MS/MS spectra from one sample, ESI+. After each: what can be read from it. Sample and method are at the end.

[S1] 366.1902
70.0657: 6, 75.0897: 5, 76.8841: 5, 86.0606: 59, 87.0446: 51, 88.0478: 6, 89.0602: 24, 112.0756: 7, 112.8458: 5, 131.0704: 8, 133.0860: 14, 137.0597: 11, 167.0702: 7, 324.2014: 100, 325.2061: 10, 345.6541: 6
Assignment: Fragments with one fitting formula: 133.0860 C6H13O3+, 131.0704 C6H11O3+, 112.0756 C6H10NO+, 89.0602 C4H9O2+, 87.0446 C4H7O2+, 86.0606 C4H8NO+, 70.0657 C4H8N+. Possible markers: 89.0602 (polyethylene glycol unit). Formula: undetermined. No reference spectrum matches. RT 2.1 min.

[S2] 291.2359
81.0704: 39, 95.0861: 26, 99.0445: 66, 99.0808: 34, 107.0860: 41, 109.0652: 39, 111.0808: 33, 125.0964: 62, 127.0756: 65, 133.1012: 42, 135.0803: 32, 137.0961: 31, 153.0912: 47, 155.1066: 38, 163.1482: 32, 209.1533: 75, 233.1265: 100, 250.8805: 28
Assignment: Tentative composition C15H32NO4+. The selected precursor is its M+1 isotope peak. Estimated probability 0.65. RT 2.6 min.

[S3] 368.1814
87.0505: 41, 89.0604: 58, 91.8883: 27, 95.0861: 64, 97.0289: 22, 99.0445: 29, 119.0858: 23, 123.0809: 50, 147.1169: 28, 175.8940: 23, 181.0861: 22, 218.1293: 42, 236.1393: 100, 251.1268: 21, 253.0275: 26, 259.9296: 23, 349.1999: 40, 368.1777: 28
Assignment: Precursor loses C5H8O4 to 236.1393. Fragments with one fitting formula: 147.1169 C11H15+, 123.0809 C8H11O+, 119.0858 C9H11+, 99.0445 C5H7O2+, 97.0289 C5H5O2+, 95.0861 C7H11+, 89.0604 C4H9O2+. Possible markers: 89.0604 (polyethylene glycol unit). Formula: undetermined. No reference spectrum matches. RT 2.8 min.

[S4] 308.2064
81.0703: 23 (C6H9+), 83.0498: 21 (C5H7O+), 95.0497: 24 (C6H7O+), 95.0860: 64 (C7H11+), 99.0445: 42 (C5H7O2+), 107.0859: 23 (C8H11+), 109.0653: 25 (C7H9O+ loss of C7H21NO5), 109.1015: 22 (C8H13+ loss of C6H17NO6), 111.0806: 26 (C7H11O+ loss of C7H19NO5), 113.0965: 26 (C7H13O+ loss of C7H17NO5), 123.0807: 53 (C8H11O+ loss of C6H19NO5), 125.0965: 28 (C8H13O+ loss of C6H17NO5), 141.0911: 28 (C8H13O2+ loss of C6H17NO4), 149.0961: 24 (C10H13O+ loss of C4H17NO5), 153.0407: 100 (C4H9O6+ loss of C10H21N), 153.0908: 25 (C9H13O2+ loss of C5H17NO4), 163.1117: 23 (C11H15O+ loss of C3H15NO5), 291.1955: 24
Assignment: C14H30NO6+; most likely C14H26O6 as [M+NH4]+. No structure assigned. This scan alone may not settle the call. Estimated probability 0.84. RT 2.9 min.

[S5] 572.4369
57.0707: 22 (C4H9+), 71.0863: 16 (C5H11+), 81.0705: 9 (C6H9+), 85.1018: 15 (C6H13+), 88.0398: 8, 89.0603: 100 (C4H9O2+), 91.0547: 8 (C7H7+), 91.8872: 7, 93.0704: 6 (C7H9+), 95.0861: 6 (C7H11+), 105.0704: 6 (C8H9+), 106.0503: 7, 117.0913: 6 (C6H13O2+), 133.0860: 50 (C6H13O3+), 177.1125: 8 (C8H17O4+), 184.0733: 10, 357.1481: 6, 389.3048: 15
Assignment: [M+NH4]+ of C28H58O10; a weak lead is CCCCCCCCCCOCCOCCOCCOCCOCCOCCOCCOCCOCCO or something close to it. Likely class: Organooxygen compounds. Estimated probability 0.62. RT 5.4 min.
Chance of each structure for C28H58O10 [M+NH4]+: 0.62 CCCCCCCCCCOCCOCCOCCOCCOCCOCCOCCOCCOCCO; 0.38 other

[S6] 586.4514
57.0707: 28 (C4H9+), 71.0862: 17 (C5H11+), 73.0654: 7 (C4H9O+), 85.1017: 19 (C6H13+), 87.0446: 7 (C4H7O2+), 89.0602: 100 (C4H9O2+), 90.0636: 7, 91.8876: 5, 99.1173: 4 (C7H15+), 117.0913: 5 (C6H13O2+), 133.0860: 46 (C6H13O3+), 177.1123: 9 (C8H17O4+), 243.2320: 4 (C15H31O2+)
Assignment: [M+NH4]+ of C29H60O10; a weak lead is CCCCCCCCCCCOCCOCCOCCOCCOCCOCCOCCOCCOCCO or something close to it. Likely class: Organooxygen compounds. Estimated probability 0.61. RT 5.7 min.
Chance of each structure for C29H60O10 [M+NH4]+: 0.61 CCCCCCCCCCCOCCOCCOCCOCCOCCOCCOCCOCCOCCO; 0.39 other

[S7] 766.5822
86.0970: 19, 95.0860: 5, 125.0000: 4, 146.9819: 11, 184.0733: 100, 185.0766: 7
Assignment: Fragments with one fitting formula: 95.0860 C7H11+, 86.0970 C5H12N+. Formula: undetermined. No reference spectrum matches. RT 7.0 min.

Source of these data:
Organism: Homo sapiens
MS platform: Q Exactive
Study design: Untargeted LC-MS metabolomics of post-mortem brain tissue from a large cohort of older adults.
Sample: material: brain tissue
Data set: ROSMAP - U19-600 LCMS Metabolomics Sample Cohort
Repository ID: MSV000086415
